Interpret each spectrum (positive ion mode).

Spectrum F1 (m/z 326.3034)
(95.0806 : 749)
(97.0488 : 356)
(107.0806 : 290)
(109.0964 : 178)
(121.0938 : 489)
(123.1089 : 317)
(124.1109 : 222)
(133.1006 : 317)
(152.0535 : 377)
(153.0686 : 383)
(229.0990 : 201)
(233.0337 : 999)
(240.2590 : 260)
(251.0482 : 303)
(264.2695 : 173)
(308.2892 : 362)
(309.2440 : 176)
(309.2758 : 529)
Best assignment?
Tentative composition C20H40NO2+. Some main peaks are unassigned, so the spectrum may be mixed. It comes off at 6.9 min.

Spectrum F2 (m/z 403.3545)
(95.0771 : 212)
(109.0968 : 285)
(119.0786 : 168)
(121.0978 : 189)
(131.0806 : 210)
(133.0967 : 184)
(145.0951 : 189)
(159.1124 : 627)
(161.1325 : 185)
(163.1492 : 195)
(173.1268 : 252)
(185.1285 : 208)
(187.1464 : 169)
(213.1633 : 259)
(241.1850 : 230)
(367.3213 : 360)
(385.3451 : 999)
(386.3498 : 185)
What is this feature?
The ion is C27H47O2+. Some main peaks are unassigned, so the spectrum may be mixed. It comes off at 7.3 min.

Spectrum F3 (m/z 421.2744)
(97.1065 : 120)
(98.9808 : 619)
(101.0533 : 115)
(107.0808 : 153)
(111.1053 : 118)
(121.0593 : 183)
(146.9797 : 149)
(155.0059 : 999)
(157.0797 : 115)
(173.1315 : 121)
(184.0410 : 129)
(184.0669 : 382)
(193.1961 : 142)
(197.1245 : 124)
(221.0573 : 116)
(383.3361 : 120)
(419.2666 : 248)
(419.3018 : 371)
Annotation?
Tentative composition C21H42O6P+. A better scan would help confirm this. It comes off at 7.3 min.

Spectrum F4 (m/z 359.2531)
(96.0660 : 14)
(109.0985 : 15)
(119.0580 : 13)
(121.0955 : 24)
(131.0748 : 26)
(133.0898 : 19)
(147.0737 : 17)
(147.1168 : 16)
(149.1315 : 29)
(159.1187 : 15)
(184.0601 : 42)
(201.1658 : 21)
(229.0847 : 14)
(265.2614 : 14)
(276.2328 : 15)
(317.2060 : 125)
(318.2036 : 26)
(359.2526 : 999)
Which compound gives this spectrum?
Tentative composition C21H36NaO3+. A better scan would help confirm this. It comes off at 7.4 min.

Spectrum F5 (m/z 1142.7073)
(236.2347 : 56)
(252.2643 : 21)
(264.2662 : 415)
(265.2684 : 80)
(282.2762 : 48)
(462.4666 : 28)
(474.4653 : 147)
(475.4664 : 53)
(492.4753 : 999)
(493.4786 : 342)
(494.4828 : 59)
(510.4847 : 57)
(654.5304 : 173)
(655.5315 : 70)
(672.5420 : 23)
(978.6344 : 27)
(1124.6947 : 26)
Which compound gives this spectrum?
[M+H]+ of C56H103NO22; a weak lead is Fuc-iGb3Cer d18:1/14:0, CCCCCCCCCCCCCC=CC(O)C(COC1OC(CO)C(OC2OC(CO)C(O)C(OC3OC(CO)C(O)C(O)C3OC3OC(C)C(O)C(O)C3O)C2O)C(O)C1O)NC(=O)CCCCCCCCCCCCC or something close to it. Estimated probability 0.52. It comes off at 7.5 min.
Candidates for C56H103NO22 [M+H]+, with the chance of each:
Fuc-iGb3Cer d18:1/14:0, CCCCCCCCCCCCCC=CC(O)C(COC1OC(CO)C(OC2OC(CO)C(O)C(OC3OC(CO)C(O)C(O)C3OC3OC(C)C(O)C(O)C3O)C2O)C(O)C1O)NC(=O)CCCCCCCCCCCCC 15%
CCCCCCCCCCCCCC=CC(O)C(COC1OC(CO)C(OC2OC(CO)C(O)C(OC3OC(CO)C(O)C(O)C3O)C2OC2OC(C)C(O)C(O)C2O)C(O)C1O)NC(=O)CCCCCCCCCCCCC (in silico) 8%
other 77%
Peak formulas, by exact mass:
236.2347 C16H30N+
264.2662 C18H34N+
282.2762 C18H36NO+
474.4653 C32H60NO+
492.4753 C32H62NO2+
510.4847 C32H64NO3+
654.5304 C38H72NO7+

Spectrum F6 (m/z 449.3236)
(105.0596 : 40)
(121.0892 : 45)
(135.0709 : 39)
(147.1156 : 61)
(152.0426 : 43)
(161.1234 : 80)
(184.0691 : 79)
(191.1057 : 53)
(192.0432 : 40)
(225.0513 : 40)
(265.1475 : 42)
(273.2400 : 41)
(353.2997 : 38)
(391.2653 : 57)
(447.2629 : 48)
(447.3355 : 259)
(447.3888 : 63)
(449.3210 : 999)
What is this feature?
Low-mass fragments fit 147.1156 C11H15+. It comes off at 7.8 min.

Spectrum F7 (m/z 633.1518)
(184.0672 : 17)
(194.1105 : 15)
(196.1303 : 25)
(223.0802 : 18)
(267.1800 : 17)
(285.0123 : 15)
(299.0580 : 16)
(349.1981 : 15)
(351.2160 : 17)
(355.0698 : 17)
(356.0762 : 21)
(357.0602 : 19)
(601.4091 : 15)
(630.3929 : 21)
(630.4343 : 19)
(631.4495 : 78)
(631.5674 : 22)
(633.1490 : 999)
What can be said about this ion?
Likely siloxane background ion. A better scan would help confirm this. Estimated probability 0.93. It comes off at 8.1 min.

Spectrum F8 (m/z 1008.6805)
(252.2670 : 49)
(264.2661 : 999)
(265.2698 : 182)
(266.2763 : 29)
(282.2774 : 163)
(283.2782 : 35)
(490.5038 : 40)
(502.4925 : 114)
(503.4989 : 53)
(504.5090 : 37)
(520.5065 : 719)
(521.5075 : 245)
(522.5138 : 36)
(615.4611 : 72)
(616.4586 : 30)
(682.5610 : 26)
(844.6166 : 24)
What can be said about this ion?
[M+H]+ of C52H97NO17; a weak lead is CCCCCCCCCCCCCC=CC(O)C(COC1OC(CO)C(OC2OC(CO)C(O)C(O)C2O)C(OC2OC(C)C(O)C(O)C2O)C1O)NC(=O)CCCCCCCCCCCCCCC or something close to it. Estimated probability 0.52. It comes off at 8.2 min.
Candidates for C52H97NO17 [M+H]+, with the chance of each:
CCCCCCCCCCCCCC=CC(O)C(COC1OC(CO)C(OC2OC(CO)C(O)C(O)C2O)C(OC2OC(C)C(O)C(O)C2O)C1O)NC(=O)CCCCCCCCCCCCCCC 16%
CCCCCCCCCCCCCC=CC(O)C(COC1OC(CO)C(OC2OC(CO)C(O)C(OC3OC(C)C(O)C(O)C3O)C2O)C(O)C1O)NC(=O)CCCCCCCCCCCCCCC (in silico) 4%
other 80%
Peak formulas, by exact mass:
252.2670 C17H34N+
264.2661 C18H34N+
282.2774 C18H36NO+
502.4925 C34H64NO+

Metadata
Source given for the study: animalia
MS platform: maXis
Preparation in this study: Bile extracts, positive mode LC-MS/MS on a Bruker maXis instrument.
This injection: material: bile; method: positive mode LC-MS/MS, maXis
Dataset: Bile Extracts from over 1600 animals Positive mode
